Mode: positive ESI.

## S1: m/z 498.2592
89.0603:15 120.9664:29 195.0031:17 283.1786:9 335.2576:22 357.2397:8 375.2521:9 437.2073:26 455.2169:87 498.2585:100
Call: A weak lead: LPE 18:3, C23H42NO7P, [M+Na]+. Confidence 0.61. It comes off at 4.1 min.
Peak formulas, by exact mass: 498.2585 = C23H42NNaO7P+ precursor; 455.2169 = C21H37NaO7P+ loss of C2H5N; 437.2073 = C21H35NaO6P+ loss of C2H7NO; 375.2521 = C21H36NaO4+; 357.2397 = C21H34NaO3+; 195.0031 = C3H9NaO6P+; 89.0603 = C4H9O2+

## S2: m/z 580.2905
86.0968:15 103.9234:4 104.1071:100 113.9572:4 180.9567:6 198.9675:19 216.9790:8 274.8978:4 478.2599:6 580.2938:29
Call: Fragments with one fitting formula: 104.1071 C5H14NO+, 86.0968 C5H12N+. Often a marker: 104.1071 (choline); isomers are possible. It comes off at 4.7 min.

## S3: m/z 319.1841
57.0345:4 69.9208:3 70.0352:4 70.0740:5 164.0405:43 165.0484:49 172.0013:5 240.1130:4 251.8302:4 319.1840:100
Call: Fragments with one fitting formula: 57.0345 C3H5O+. Tentative formulas, best first: C18H27N2OS+ 0.16. It comes off at 4.1 min.

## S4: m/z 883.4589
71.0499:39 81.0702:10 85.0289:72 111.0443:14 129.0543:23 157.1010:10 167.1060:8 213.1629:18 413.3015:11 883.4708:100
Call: Fragments with one fitting formula: 157.1010 C12H13+, 85.0289 C4H5O2+, 81.0702 C6H9+, 71.0499 C4H7O+. It comes off at 2.4 min.

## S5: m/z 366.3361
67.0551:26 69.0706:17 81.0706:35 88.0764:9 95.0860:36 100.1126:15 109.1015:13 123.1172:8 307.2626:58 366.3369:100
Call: A weak lead: FA 18:2 ester of choline, C23H44NO2, [M]+. Confidence 0.62. It comes off at 4.8 min.
Peak formulas, by exact mass: 366.3369 = C23H44NO2+ precursor; 307.2626 = C20H35O2+ loss of C3H9N; 123.1172 = C9H15+; 109.1015 = C8H13+; 100.1126 = C6H14N+; 95.0860 = C7H11+; 88.0764 = C4H10NO+; 81.0706 = C6H9+; 69.0706 = C5H9+; 67.0551 = C5H7+

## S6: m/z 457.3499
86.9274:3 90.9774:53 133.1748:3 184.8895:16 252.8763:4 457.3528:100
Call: The ion is C24H50NaO6+. Another ion of the same compound would help confirm this. It comes off at 8.4 min.

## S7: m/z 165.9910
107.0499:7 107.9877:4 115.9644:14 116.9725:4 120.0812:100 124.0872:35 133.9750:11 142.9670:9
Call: No confident match or formula. It comes off at 6.6 min.

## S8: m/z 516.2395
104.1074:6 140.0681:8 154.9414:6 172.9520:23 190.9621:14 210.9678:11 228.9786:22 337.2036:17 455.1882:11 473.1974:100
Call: Fragments with one fitting formula: 104.1074 C5H14NO+. Tentative formulas, best first: C26H39NNaO6S+ 0.09. It comes off at 4.4 min.

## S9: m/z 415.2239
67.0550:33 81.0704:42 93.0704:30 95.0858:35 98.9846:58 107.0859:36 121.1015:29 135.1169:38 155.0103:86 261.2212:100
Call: Fragments with one fitting formula: 135.1169 C10H15+, 121.1015 C9H13+, 107.0859 C8H11+, 95.0858 C7H11+, 93.0704 C7H9+, 81.0704 C6H9+, 67.0550 C5H7+. Tentative formulas, best first: C21H36O6P+ 0.46. It comes off at 4.4 min.

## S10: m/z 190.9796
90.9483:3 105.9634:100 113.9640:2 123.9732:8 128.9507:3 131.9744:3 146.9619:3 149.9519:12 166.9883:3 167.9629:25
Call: Reads as inorganic or metal-containing ion. Confidence 0.80. It comes off at 8.6 min.

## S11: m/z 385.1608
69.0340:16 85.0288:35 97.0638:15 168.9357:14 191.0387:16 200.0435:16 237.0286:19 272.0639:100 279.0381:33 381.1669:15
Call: Fragments with one fitting formula: 85.0288 C4H5O2+. Tentative formulas, best first: C17H25N2O8+ 0.13. It comes off at 2.4 min.

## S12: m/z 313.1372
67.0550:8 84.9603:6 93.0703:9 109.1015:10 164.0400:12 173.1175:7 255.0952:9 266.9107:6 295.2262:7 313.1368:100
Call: Tentative composition C18H21N2OS+. Confidence 0.60. It comes off at 3.0 min.
Peak formulas, by exact mass: 313.1368 = C18H21N2OS+ precursor; 255.0952 = C15H15N2S+ loss of C3H6O; 164.0400 = C8H8N2S+•; 109.1015 = C8H13+; 93.0703 = C7H9+; 67.0550 = C5H7+

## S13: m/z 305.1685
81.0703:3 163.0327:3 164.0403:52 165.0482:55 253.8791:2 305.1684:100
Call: Fragments with one fitting formula: 81.0703 C6H9+. Tentative formulas, best first: C17H25N2OS+ 0.45. It comes off at 3.7 min.

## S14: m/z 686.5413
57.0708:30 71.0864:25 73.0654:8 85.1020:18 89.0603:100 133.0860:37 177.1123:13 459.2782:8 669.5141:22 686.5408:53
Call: Tentatively CCCCCCCCCCCCCCCOCCOCCOCCOCCOCCOCCOCCOCCOCCOCCO or a related isomer (C35H72O11, [M+NH4]+). Confidence 0.52. It comes off at 6.3 min.
Peak formulas, by exact mass: 686.5408 = C35H76NO11+ precursor; 669.5141 = C35H73O11+ loss of NH3; 459.2782 = C20H43O11+; 177.1123 = C8H17O4+; 133.0860 = C6H13O3+; 89.0603 = C4H9O2+; 85.1020 = C6H13+; 73.0654 = C4H9O+; 71.0864 = C5H11+; 57.0708 = C4H9+
Structure candidates for C35H72O11 [M+NH4]+, most likely first: CCCCCCCCCCCCCCCOCCOCCOCCOCCOCCOCCOCCOCCOCCOCCO, p=0.40; other, p=0.60

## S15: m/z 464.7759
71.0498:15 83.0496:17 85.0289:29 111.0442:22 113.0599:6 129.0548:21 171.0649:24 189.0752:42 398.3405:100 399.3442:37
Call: Fragments with one fitting formula: 85.0289 C4H5O2+, 71.0498 C4H7O+. It comes off at 2.3 min.

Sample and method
Source: Solanum tuberosum
Instrument: Orbitrap
Material: tuber skin (periderm)
Extract: methanol with 1% acetic acid
MassIVE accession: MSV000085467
